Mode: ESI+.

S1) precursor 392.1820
70.0669 15
102.0558 7 C4H8NO2+
103.0566 8
116.0721 25
120.0811 100 C8H10N+
149.0227 12 C8H5O3+
186.0928 12 C12H12NO+
227.1041 11 C10H15N2O4+
249.1233 58 C13H17N2O3+
277.1206 37 C14H17N2O4+
Likely Phe-Glu-Pro, NC(Cc1ccccc1)C(=O)NC(CCC(=O)O)C(=O)N1CCCC1C(=O)O or a close isomer (C19H25N3O6, [M+H]+). Likely class: Carboxylic acids and derivatives. Estimated probability 0.74. Retention time: 4.7 min.
Structure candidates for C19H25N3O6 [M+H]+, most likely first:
  0.74 Phe-Glu-Pro, NC(Cc1ccccc1)C(=O)NC(CCC(=O)O)C(=O)N1CCCC1C(=O)O
  0.26 something else

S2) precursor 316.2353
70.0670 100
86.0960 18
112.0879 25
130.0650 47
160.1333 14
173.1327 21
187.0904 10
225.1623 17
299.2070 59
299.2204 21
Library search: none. No confident formula. Fragments with one fitting formula: 86.0960 C5H12N+. Retention time: 4.8 min.

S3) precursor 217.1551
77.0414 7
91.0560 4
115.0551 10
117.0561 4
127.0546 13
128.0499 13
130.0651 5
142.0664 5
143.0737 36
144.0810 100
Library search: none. No confident formula. Retention time: 4.8 min.

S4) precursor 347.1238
167.0598 25 C11H7N2+
193.0769 61 C13H9N2+
195.0585 24
195.0944 24
210.0882 32 C11H14O4+•
221.0706 34 C14H9N2O+
283.1040 54 C13H17NO6+•
293.0932 46 C17H13N2O3+ (3 H2O lost)
311.1055 100 C17H15N2O4+ (2 H2O lost)
347.1270 63 C17H19N2O6+ (precursor)
Tentatively Nifedipine, COC(=O)C1=C(C)NC(C)=C(C(=O)OC)C1c1ccccc1[N+](=O)[O-] (C17H18N2O6, [M+H]+). Estimated probability 0.57. Retention time: 4.8 min.
Structure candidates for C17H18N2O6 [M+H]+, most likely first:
  0.57 Nifedipine, COC(=O)C1=C(C)NC(C)=C(C(=O)OC)C1c1ccccc1[N+](=O)[O-]
  0.43 something else

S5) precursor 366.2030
69.0724 5
86.0974 53 C5H12N+
103.0558 5
120.0813 100 C8H10N+
157.1355 5
233.1643 52 C14H21N2O+
235.1099 11 C12H15N2O3+
253.1143 23
261.1605 18 C15H21N2O2+
348.1854 9
Tentatively Phe-Leu-Ser, CC(C)CC(NC(=O)C(N)Cc1ccccc1)C(=O)NC(CO)C(=O)O or a related isomer (C18H27N3O5, [M+H]+). Likely class: Polypeptides. Estimated probability 0.53. Retention time: 4.8 min.
Structure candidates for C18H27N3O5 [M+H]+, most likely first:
  0.17 Phe-Ile-Ser, CCC(C)C(NC(=O)C(N)Cc1ccccc1)C(=O)NC(CO)C(=O)O
  0.17 Phe-Leu-Ser, CC(C)CC(NC(=O)C(N)Cc1ccccc1)C(=O)NC(CO)C(=O)O
  0.03 Leu-Phe-Ser, CC(C)CC(N)C(=O)NC(Cc1ccccc1)C(=O)NC(CO)C(=O)O
  0.63 something else

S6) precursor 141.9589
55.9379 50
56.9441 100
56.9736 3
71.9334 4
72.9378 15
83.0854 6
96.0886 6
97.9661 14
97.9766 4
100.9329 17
Reads as inorganic or metal-containing ion. Estimated probability 0.80. Retention time: 4.8 min.

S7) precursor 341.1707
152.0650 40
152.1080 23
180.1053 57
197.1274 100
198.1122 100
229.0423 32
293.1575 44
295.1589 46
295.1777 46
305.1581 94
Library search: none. No confident formula. Fragments with one fitting formula: 152.1080 C9H14NO+. Retention time: 4.8 min.

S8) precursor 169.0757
65.0421 3
89.0397 5 C7H5+ (C4H4N2 lost)
113.0431 2
114.0485 5
115.0544 39 C9H7+ (C2H2N2 lost)
140.0498 9 C10H6N+ (CH3N lost)
141.0559 5
142.0645 7 C10H8N+ (HCN lost)
167.0615 2
169.0760 100 C11H9N2+ (precursor)
Likely 5-Carboline, c1ccc2c(c1)[nH]c1ccncc12 or a close isomer (C11H8N2, [M+H]+). Likely class: Indoles and derivatives. Estimated probability 0.73. Retention time: 4.8 min.
Structure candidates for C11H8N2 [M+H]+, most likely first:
  0.30 Norharman, c1ccc2c(c1)[nH]c1cnccc12
  0.05 5-Carboline, c1ccc2c(c1)[nH]c1ccncc12
  0.65 something else

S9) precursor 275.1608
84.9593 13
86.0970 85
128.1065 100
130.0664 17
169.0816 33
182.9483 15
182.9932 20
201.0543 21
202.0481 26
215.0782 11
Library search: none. Ranked ion formulas (unconfirmed): C12H23N2O5+ (53% of fragment height). Fragments with one fitting formula: 130.0664 C9H8N+, 86.0970 C5H12N+. Retention time: 4.8 min.

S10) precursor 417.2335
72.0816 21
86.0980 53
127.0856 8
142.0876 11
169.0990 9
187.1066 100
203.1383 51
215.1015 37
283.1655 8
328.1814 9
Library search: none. No confident formula. Fragments with one fitting formula: 142.0876 C7H12NO2+, 72.0816 C4H10N+. Retention time: 4.8 min.

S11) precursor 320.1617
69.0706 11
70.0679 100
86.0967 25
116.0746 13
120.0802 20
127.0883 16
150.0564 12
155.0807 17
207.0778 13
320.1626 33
Ion formula C16H22N3O4+; adduct and structure open. Retention time: 4.9 min.

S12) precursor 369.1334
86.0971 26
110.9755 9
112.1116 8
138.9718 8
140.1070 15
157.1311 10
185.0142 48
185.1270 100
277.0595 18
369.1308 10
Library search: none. No confident formula. Fragments with one fitting formula: 112.1116 C7H14N+, 86.0971 C5H12N+. Retention time: 4.9 min.

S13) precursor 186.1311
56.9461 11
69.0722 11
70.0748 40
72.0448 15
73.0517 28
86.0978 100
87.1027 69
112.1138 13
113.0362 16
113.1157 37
Ion formula C9H17N2O2+; adduct and structure open. What was isolated is the M+1 isotope of that ion. Retention time: 4.9 min.

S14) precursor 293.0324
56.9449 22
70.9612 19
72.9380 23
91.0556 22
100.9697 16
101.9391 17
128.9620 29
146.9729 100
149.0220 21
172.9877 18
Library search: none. No confident formula. Fragments with one fitting formula: 91.0556 C7H7+. Retention time: 4.9 min.

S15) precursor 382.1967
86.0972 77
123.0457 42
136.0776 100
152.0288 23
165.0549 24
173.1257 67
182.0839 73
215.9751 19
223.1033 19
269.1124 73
Ion formula C18H28N3O6+; adduct and structure open. A better scan would help confirm this. Retention time: 5.0 min.

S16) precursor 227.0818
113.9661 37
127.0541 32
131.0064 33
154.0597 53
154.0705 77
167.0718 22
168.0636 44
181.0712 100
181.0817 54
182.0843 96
Ion formula C13H11N2O2+; adduct and structure open. A better scan would help confirm this. Retention time: 5.0 min.

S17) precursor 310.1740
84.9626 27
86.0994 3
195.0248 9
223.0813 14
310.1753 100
Ion formula C13H25N3NaO4+; adduct and structure open. Another ion of the same compound would help confirm this. Retention time: 5.0 min.

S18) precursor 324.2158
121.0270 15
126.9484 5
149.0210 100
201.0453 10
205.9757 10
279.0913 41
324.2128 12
Tentative composition C18H30NO4+. A better scan would help confirm this. Some main peaks are unassigned, so the spectrum may be mixed. Retention time: 5.0 min.

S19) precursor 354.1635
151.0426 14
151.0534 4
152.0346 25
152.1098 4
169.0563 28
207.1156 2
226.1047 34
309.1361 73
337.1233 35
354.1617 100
Tentative composition C14H25N3NaO6+. A better scan would help confirm this. Retention time: 5.0 min.

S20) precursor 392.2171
70.0670 12
86.0978 32
116.0697 30 C5H10NO2+
136.0751 100 C8H10NO+
149.0220 27
150.0269 18
249.1611 55 C14H21N2O2+
277.1474 19 C19H19NO+•
277.1642 14
279.1271 14 C18H17NO2+•
Tentatively Tyr-Ile-Pro, CCC(C)C(NC(=O)C(N)Cc1ccc(O)cc1)C(=O)N1CCCC1C(=O)O or a related isomer (C20H29N3O5, [M+H]+). Likely class: Carboxylic acids and derivatives. Estimated probability 0.52. Retention time: 5.0 min.
Structure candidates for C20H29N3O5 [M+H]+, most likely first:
  0.24 Tyr-Ile-Pro, CCC(C)C(NC(=O)C(N)Cc1ccc(O)cc1)C(=O)N1CCCC1C(=O)O
  0.05 Tyr-Leu-Pro, CC(C)CC(NC(=O)C(N)Cc1ccc(O)cc1)C(=O)N1CCCC1C(=O)O
  0.03 Leu-Tyr-Pro, CC(C)CC(N)C(=O)NC(Cc1ccc(O)cc1)C(=O)N1CCCC1C(=O)O
  0.03 Ile-Tyr-Pro, CCC(C)C(N)C(=O)NC(Cc1ccc(O)cc1)C(=O)N1CCCC1C(=O)O
  0.65 something else

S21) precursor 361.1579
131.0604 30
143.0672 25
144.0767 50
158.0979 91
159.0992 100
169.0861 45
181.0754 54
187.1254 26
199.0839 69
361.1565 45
Ion C18H22N3O5+, likely [M+H]+ of C18H21N3O5; structure open. What was isolated is the M+1 isotope of that ion. Estimated probability 0.88. Retention time: 5.0 min.

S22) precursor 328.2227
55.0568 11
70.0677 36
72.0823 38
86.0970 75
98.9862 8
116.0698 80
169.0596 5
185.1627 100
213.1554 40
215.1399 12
Tentative composition C16H30N3O4+. The call may need more than this one scan. Retention time: 5.0 min.

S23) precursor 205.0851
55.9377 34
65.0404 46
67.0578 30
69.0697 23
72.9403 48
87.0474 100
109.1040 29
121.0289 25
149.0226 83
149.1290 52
Ion formula C12H13O3+; adduct and structure open. A better scan would help confirm this. Some main peaks are unassigned, so the spectrum may be mixed. Retention time: 5.1 min.

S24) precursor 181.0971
56.0190 4
56.9715 4
70.0669 36
80.0517 4
84.0460 6
95.9749 6
98.0593 2
125.0703 68 C6H9N2O+ (C3H4O lost)
153.1000 5
181.0979 100 C9H13N2O2+ (precursor)
Ion formula C9H13N2O2+; adduct and structure open. A better scan would help confirm this. Estimated probability 0.98. Retention time: 5.1 min.

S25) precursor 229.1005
70.0672 29
84.0456 5 C4H6NO+
97.0775 1
98.0606 2
125.0710 43 C6H9N2O+
136.9304 2
153.0638 1
153.1021 12 C8H13N2O+ (C2H4OS lost)
181.0971 100 C9H13N2O2+ (CH4S lost)
183.0990 1
Tentatively cyclo(methionylpropyl), CSCCC1NC(=O)C2CCCN2C1=O or a related isomer (C10H16N2O2S, [M+H]+). Estimated probability 0.59. Retention time: 5.1 min.
Structure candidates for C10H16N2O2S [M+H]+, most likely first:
  0.59 cyclo(methionylpropyl), CSCCC1NC(=O)C2CCCN2C1=O
  0.41 something else

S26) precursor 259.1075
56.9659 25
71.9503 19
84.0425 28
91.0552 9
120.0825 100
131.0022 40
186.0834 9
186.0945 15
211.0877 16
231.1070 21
Tentative composition C14H15N2O3+. Some main peaks are unassigned, so the spectrum may be mixed. Retention time: 5.1 min.

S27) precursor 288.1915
69.0726 13
72.0837 25
86.0973 100 C5H12N+
118.0872 8 C5H12NO2+
128.1079 8 C7H14NO+
129.1008 21
138.0940 7
143.1119 11
171.1121 9 C8H15N2O2+
175.1064 17
Ion C13H26N3O4+, likely [M+H]+ of C13H25N3O4; structure open. Likely class: Carboxylic acids and derivatives. A better scan would help confirm this. Estimated probability 0.89. Retention time: 5.1 min.

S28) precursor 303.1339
140.0487 5 C10H6N+
167.0619 12 C11H7N2+
182.0840 6
193.0751 5 C13H9N2+
195.0918 100 C13H11N2+
206.0835 12 C14H10N2+•
207.0917 13 C14H11N2+ (C2H8O4 lost)
225.1031 4 C14H13N2O+ (C2H6O3 lost)
285.1243 36 C16H17N2O3+ (H2O lost)
303.1349 13 C16H19N2O4+ (precursor)
Tentatively Aspergillspin B, OCC(O)C(O)CC(O)c1nccc2c1[nH]c1ccccc12 (C16H18N2O4, [M+H]+). Likely class: Harmala alkaloids. Estimated probability 0.60. Retention time: 5.1 min.
Structure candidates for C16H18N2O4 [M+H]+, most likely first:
  0.60 Aspergillspin B, OCC(O)C(O)CC(O)c1nccc2c1[nH]c1ccccc12
  0.40 something else

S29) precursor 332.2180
72.0817 26 C4H10N+
74.0618 11
84.0452 5 C4H6NO+
101.0749 12
127.0354 4
128.1060 14
129.1049 8
173.1293 100 C8H17N2O2+
201.1239 25 C9H17N2O3+
231.1746 5
Ion C15H30N3O5+, likely [M+H]+ of C15H29N3O5; structure open. Estimated probability 0.94. Retention time: 5.1 min.
Structure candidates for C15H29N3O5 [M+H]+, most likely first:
  0.20 Thr-Val-Leu, CC(C)CC(NC(=O)C(NC(=O)C(N)C(C)O)C(C)C)C(=O)O
  0.14 Thr-Val-Ile, CCC(C)C(NC(=O)C(NC(=O)C(N)C(C)O)C(C)C)C(=O)O
  0.66 something else

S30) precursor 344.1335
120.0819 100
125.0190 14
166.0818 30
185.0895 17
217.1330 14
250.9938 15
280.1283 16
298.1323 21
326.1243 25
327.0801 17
Tentative composition C15H22NO8+. A better scan would help confirm this. Retention time: 5.1 min.

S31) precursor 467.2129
86.0956 23 C5H12N+
120.0834 100
175.0907 23
205.1177 37 C8H17N2O4+
215.1029 25 C9H15N2O4+
217.0976 31 C12H13N2O2+
235.1059 78
263.0953 62
263.1080 38 C18H15O2+
362.1706 37 C18H24N3O5+
Tentative composition C21H31N4O8+. Estimated probability 0.53. Retention time: 5.1 min.

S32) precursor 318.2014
72.0829 22
86.0985 18
98.0244 12 C4H4NO2+
114.0918 14 C6H12NO+
115.0518 15
155.1205 24
159.1138 100 C7H15N2O2+
183.1130 46 C9H15N2O2+
227.1328 14
255.1328 62 C12H19N2O4+ (C2H9NO lost)
Ion C14H28N3O5+, likely [M+H]+ of C14H27N3O5; structure open. Likely class: Carboxylic acids and derivatives. A better scan would help confirm this. Estimated probability 0.92. Retention time: 5.1 min.
Structure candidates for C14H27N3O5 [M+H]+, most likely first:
  0.07 Ser-Val-Leu, CC(C)CC(NC(=O)C(NC(=O)C(N)CO)C(C)C)C(=O)O
  0.05 Ser-Val-Ile, CCC(C)C(NC(=O)C(NC(=O)C(N)CO)C(C)C)C(=O)O
  0.88 something else

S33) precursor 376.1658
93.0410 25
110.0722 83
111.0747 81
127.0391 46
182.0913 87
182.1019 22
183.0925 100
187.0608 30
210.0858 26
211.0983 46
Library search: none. No confident formula. Retention time: 5.1 min.

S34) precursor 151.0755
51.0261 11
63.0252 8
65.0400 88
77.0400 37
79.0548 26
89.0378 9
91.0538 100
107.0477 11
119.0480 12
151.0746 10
Ion formula C9H11O2+; adduct and structure open. Retention time: 5.2 min.

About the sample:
Source given for the study: vinegar
Instrument: Agilent 5977B,  TripleTOF5600
Sample metadata: material: commercial vinegar
Dataset: Comprehensive Metabolomic Comparison of Five Cereal Vinegars Using Non-Targeted and Chemical Isotope Labeling LC-MS Analysis
MassIVE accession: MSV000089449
